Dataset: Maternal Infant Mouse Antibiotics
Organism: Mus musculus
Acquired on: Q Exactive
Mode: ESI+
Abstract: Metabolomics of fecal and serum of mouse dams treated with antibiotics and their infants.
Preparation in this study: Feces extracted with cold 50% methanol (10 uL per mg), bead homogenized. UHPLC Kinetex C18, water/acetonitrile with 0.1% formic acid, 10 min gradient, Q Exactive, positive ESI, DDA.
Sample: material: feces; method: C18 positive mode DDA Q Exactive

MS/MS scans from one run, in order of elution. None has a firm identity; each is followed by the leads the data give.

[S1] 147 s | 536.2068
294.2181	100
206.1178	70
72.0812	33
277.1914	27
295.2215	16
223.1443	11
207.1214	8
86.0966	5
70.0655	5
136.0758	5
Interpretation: C25H34N3O8S+; most likely C25H33N3O8S as [M+H]+. No structure assigned.
Fragment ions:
  70.0655: C4H8N+
  72.0812: C4H10N+
  86.0966: C5H12N+
  136.0758: C8H10NO+
  206.1178: C12H16NO2+
  223.1443: C12H19N2O2+
  277.1914: C16H25N2O2+
  294.2181: C16H28N3O2+

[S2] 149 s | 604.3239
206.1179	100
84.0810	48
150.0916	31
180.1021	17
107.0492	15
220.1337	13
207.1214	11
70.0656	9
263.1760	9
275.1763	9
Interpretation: Low-mass fragments fit 150.0916 C9H12NO+, 107.0492 C7H7O+, 84.0810 C5H10N+, 70.0656 C4H8N+. Possible markers: 84.0810 (lysine or pipecolate immonium). Formula candidates: C31H46N3O9+ (100% of fragment height).

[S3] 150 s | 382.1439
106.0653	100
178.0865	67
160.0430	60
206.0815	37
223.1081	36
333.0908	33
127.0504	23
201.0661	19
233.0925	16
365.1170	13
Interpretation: C17H24N3O5S+; most likely C17H23N3O5S as [M+H]+. No structure assigned. Likely class: Carboxylic acids and derivatives.
Possible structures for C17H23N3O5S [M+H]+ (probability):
  COC(=O)C(NC(=O)C(N)c1ccccc1)C1NC(C(=O)O)C(C)(C)S1 (in silico): 0.14
  something else: 0.86
Fragment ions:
  106.0653: C7H8N+
  127.0504: C5H7N2O2+
  160.0430: C6H10NO2S+
  178.0865: C10H12NO2+
  201.0661: C11H9N2O2+
  206.0815: C11H12NO3+
  223.1081: C11H15N2O3+
  233.0925: C12H13N2O3+
  333.0908: C16H17N2O4S+ (CH7NO lost)
  365.1170: C17H21N2O5S+ (NH3 lost)

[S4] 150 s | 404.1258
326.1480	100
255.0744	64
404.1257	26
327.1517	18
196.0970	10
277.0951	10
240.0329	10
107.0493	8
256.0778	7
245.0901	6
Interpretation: C17H23N3NaO5S+; most likely C17H23N3O5S as [M+Na]+. No structure assigned. Likely class: Carboxylic acids and derivatives. This ion alone may not settle the call.
Fragment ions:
  107.0493: C7H7O+
  196.0970: C10H14NO3+
  240.0329: C10H10NO4S+
  245.0901: C11H14N2NaO3+
  255.0744: C12H12N2NaO3+
  326.1480: C16H21N3NaO3+ (CH2O2S lost)
  404.1257: precursor

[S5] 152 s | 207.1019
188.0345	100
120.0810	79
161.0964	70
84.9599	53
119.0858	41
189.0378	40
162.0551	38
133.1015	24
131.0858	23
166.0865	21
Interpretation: Neutral losses: CH2O2 to 161.0964, C2H2O3 to 133.1015. Low-mass fragments fit 166.0865 C9H12NO2+, 133.1015 C10H13+, 131.0858 C10H11+, 119.0858 C9H11+.

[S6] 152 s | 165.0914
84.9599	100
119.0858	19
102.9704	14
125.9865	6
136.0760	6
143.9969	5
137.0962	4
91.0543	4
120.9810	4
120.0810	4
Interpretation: C10H13O2+; most likely C10H12O2 as [M+H]+. No structure assigned. Much of the strong signal is not assigned to this ion.

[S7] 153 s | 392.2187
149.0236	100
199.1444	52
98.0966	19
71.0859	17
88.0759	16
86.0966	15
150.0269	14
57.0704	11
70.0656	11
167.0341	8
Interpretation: Best ion formula, uncertain: C20H30N3O5+.
Fragment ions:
  57.0704: C4H9+
  70.0656: C4H8N+
  71.0859: C5H11+
  86.0966: C5H12N+
  88.0759: C4H10NO+
  98.0966: C6H12N+
  149.0236: C8H5O3+
  167.0341: C8H7O4+
  199.1444: C10H19N2O2+

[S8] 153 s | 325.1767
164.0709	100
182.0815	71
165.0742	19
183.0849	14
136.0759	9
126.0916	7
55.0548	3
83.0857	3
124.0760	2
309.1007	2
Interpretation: Best ion formula, uncertain: C16H25N2O5+. The call may need more than this one scan.
Fragment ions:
  126.0916: C7H12NO+
  136.0759: C8H10NO+
  164.0709: C9H10NO2+
  182.0815: C9H12NO3+

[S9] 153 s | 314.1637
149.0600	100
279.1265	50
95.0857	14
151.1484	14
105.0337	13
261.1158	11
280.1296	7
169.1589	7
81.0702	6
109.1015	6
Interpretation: Neutral losses: H2O + NH3 to 279.1265. Low-mass fragments fit 169.1589 C11H21O+, 151.1484 C11H19+, 109.1015 C8H13+, 95.0857 C7H11+, 81.0702 C6H9+. Formula candidates: C12H28NO6S+ (86% of fragment height).

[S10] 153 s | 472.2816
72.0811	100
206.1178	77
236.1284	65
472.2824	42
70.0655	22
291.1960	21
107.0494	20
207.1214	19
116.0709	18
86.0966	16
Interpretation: Best ion formula, uncertain: C26H38N3O5+.
Possible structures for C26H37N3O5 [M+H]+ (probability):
  COc1cc(CCC(=O)NCCCCNCCCNC(=O)CCc2ccc(O)cc2)ccc1O (in silico): 0.11
  something else: 0.89
Fragment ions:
  70.0655: C4H8N+
  72.0811: C4H10N+
  86.0966: C5H12N+
  107.0494: C7H7O+
  116.0709: C5H10NO2+
  206.1178: C12H16NO2+
  236.1284: C13H18NO3+
  291.1960: C18H27O3+
  472.2824: precursor

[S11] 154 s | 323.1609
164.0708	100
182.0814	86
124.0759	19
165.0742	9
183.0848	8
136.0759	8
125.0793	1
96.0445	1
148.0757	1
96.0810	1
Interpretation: Best ion formula, uncertain: C16H23N2O5+.
Fragment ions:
  124.0759: C7H10NO+
  136.0759: C8H10NO+
  164.0708: C9H10NO2+
  182.0814: C9H12NO3+

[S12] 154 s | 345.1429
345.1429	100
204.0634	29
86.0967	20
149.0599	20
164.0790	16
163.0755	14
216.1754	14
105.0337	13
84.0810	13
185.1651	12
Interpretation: Best ion formula, uncertain: C16H22N2NaO5+. This ion alone may not settle the call.
Fragment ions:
  84.0810: C5H10N+
  86.0967: C5H12N+
  105.0337: C7H5O+
  149.0599: C9H9O2+
  163.0755: C10H11O2+
  204.0634: C9H11NNaO3+
  345.1429: precursor

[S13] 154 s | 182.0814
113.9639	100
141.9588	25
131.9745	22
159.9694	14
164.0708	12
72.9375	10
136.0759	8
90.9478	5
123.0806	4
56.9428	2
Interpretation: The ion is C9H12NO3+. Much of the strong signal is not assigned to this ion.

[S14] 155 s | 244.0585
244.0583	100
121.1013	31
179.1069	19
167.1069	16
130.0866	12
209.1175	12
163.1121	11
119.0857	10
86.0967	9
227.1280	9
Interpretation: The ion is C11H11NNaO4+. This ion alone may not settle the call. Much of the strong signal is not assigned to this ion.

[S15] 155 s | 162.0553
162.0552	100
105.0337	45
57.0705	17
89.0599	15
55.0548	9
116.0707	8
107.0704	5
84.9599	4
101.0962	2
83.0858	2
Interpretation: Best ion formula, uncertain: C9H8NO2+.

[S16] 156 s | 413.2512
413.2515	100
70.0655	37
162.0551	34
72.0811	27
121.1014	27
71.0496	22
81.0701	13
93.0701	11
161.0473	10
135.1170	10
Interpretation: Low-mass fragments fit 135.1170 C10H15+, 121.1014 C9H13+, 93.0701 C7H9+, 81.0701 C6H9+, 72.0811 C4H10N+, 71.0496 C4H7O+, 70.0655 C4H8N+. Possible markers: 70.0655 (proline immonium).

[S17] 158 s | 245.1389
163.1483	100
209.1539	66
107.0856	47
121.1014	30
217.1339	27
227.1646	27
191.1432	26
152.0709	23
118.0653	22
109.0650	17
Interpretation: Best ion formula, uncertain: C12H21O5+.

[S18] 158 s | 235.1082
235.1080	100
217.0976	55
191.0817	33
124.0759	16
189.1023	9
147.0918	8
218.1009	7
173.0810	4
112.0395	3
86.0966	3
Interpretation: Tentatively 4-(2-hydroxyethyl)-6,7-dimethyl-1H-quinoxaline-2,3-dione, Cc1cc2[nH]c(=O)c(=O)n(CCO)c2cc1C (C12H14N2O3, [M+H]+).
Possible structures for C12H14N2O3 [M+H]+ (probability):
  4-(2-hydroxyethyl)-6,7-dimethyl-1H-quinoxaline-2,3-dione, Cc1cc2[nH]c(=O)c(=O)n(CCO)c2cc1C: 0.52
  something else: 0.48
Fragment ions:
  112.0395: C5H6NO2+
  124.0759: C7H10NO+
  147.0918: C9H11N2+ (C3H4O3 lost)
  189.1023: C11H13N2O+ (CH2O2 lost)
  191.0817: C10H11N2O2+ (C2H4O lost)
  217.0976: C12H13N2O2+ (H2O lost)
  235.1080: precursor

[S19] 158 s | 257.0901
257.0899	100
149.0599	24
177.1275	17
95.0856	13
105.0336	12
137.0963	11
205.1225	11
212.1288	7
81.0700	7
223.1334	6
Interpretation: C12H14N2NaO3+; most likely C12H14N2O3 as [M+Na]+. No structure assigned. This ion alone may not settle the call.
Fragment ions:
  81.0700: C6H9+
  95.0856: C7H11+
  105.0336: C7H5O+
  137.0963: C9H13O+
  149.0599: C9H9O2+
  257.0899: precursor

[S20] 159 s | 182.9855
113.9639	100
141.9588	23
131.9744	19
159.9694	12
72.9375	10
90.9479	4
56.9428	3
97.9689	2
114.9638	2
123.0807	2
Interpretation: Likely inorganic or metal-containing ion.

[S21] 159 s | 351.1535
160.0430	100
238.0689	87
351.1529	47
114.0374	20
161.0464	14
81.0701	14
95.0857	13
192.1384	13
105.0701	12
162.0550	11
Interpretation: C15H24N2NaO6+; most likely C15H24N2O6 as [M+Na]+. No structure assigned. This ion alone may not settle the call.
Fragment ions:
  81.0701: C6H9+
  95.0857: C7H11+
  105.0701: C8H9+
  162.0550: C9H8NO2+
  192.1384: C12H18NO+
  238.0689: C9H13NNaO5+
  351.1529: precursor

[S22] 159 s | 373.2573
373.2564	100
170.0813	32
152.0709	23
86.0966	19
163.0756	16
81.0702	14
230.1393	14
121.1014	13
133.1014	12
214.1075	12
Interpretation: Low-mass fragments fit 170.0813 C8H12NO3+, 152.0709 C8H10NO2+, 133.1014 C10H13+, 121.1014 C9H13+, 86.0966 C5H12N+, 81.0702 C6H9+. Possible markers: 86.0966 (leucine or isoleucine immonium).

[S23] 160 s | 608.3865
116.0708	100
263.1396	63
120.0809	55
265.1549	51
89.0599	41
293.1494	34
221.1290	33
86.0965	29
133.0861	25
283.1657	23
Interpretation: Best ion formula, uncertain: C26H58NO14+. Likely class: Organooxygen compounds. A better scan would help confirm this.
Fragment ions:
  89.0599: C4H9O2+
  133.0861: C6H13O3+

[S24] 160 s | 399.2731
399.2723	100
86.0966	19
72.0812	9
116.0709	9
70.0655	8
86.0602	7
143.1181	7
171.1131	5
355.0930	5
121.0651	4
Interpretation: Low-mass fragments fit 171.1131 C8H15N2O2+, 143.1181 C7H15N2O+, 121.0651 C8H9O+, 116.0709 C5H10NO2+, 86.0966 C5H12N+, 86.0602 C4H8NO+, 72.0812 C4H10N+, 70.0655 C4H8N+. Possible markers: 86.0966 (leucine or isoleucine immonium), 70.0655 (proline immonium).

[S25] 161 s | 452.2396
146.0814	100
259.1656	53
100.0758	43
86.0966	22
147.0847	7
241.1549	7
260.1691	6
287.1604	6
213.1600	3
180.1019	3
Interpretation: C22H34N3O7+; most likely C22H33N3O7 as [M+H]+. No structure assigned.
Fragment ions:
  86.0966: C5H12N+
  100.0758: C5H10NO+
  146.0814: C6H12NO3+
  241.1549: C12H21N2O3+
  259.1656: C12H23N2O4+
  287.1604: C13H23N2O5+

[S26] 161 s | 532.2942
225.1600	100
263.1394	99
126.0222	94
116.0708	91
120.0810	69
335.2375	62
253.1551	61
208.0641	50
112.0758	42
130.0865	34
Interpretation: Best ion formula, uncertain: C26H46NO8S+.
Possible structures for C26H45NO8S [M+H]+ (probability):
  CC(CCC(=O)NCCS(=O)(=O)O)C1CCC2C3C(O)CC4C(O)C(O)CCC4(C)C3CC(O)C12C: 0.06
  CC(CCC(=O)NCCS(=O)(=O)O)C1CCC2(O)C3C(O)CC4CC(O)CC(O)C4(C)C3CCC12C: 0.06
  CC(CCC(=O)NCCS(=O)(=O)O)C1CCC2C3C(O)C(O)C4CC(O)CCC4(C)C3CC(O)C12C (in silico): 0.04
  something else: 0.84
Fragment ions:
  112.0758: C6H10NO+
  116.0708: C5H10NO2+
  120.0810: C8H10N+
  126.0222: C2H8NO3S+
  130.0865: C6H12NO2+
  208.0641: C7H14NO4S+
  335.2375: C24H31O+

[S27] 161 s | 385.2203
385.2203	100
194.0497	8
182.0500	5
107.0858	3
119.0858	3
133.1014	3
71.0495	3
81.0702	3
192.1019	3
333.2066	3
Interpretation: Low-mass fragments fit 133.1014 C10H13+, 119.0858 C9H11+, 107.0858 C8H11+, 81.0702 C6H9+, 71.0495 C4H7O+.

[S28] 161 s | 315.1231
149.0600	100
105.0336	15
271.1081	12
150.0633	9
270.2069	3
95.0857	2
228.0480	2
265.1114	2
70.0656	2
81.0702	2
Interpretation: Likely Diethylene glycol dibenzoate, O=C(OCCOCCOC(=O)c1ccccc1)c1ccccc1 (C18H18O5, [M+H]+).
Possible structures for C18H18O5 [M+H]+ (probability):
  Diethylene glycol dibenzoate, O=C(OCCOCCOC(=O)c1ccccc1)c1ccccc1: 0.82
  something else: 0.18
Fragment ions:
  105.0336: C7H5O+ benzoyl
  149.0600: C9H9O2+ (*CCOC(=O)c1ccccc1)

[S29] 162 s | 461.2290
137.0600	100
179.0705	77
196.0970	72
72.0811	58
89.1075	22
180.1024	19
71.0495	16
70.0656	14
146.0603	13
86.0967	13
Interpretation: Best ion formula, uncertain: C24H33N2O7+. A better scan would help confirm this.
Fragment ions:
  70.0656: C4H8N+
  71.0495: C4H7O+
  72.0811: C4H10N+
  86.0967: C5H12N+
  89.1075: C4H13N2+
  137.0600: C8H9O2+
  146.0603: C9H8NO+
  179.0705: C10H11O3+
  180.1024: C10H14NO2+
  196.0970: C10H14NO3+

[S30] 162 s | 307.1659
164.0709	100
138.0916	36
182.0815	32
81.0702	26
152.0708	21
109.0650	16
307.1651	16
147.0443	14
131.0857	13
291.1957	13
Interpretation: Best ion formula, uncertain: C16H23N2O4+.
Fragment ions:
  81.0702: C6H9+
  109.0650: C7H9O+
  131.0857: C10H11+
  138.0916: C8H12NO+
  147.0443: C9H7O2+
  152.0708: C8H10NO2+
  164.0709: C9H10NO2+
  182.0815: C9H12NO3+
  307.1651: precursor
